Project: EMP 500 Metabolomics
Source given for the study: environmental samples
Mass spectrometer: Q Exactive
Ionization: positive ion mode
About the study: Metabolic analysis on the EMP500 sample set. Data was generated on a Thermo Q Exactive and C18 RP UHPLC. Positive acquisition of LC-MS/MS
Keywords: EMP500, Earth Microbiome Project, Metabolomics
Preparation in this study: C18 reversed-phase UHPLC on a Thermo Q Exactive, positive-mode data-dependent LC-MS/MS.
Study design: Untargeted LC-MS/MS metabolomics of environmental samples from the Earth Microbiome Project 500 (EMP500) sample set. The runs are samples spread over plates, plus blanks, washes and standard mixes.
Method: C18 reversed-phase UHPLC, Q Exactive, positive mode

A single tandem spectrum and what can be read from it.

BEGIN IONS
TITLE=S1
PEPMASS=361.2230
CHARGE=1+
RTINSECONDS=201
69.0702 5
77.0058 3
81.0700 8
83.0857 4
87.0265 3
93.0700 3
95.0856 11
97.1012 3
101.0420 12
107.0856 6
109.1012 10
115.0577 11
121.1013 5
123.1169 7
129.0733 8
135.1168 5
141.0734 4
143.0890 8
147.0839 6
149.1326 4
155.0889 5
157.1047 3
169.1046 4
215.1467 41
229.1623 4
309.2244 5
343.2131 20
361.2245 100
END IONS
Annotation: Best ion formula, uncertain: C18H33O7+. Another ion of the same compound would help confirm this.
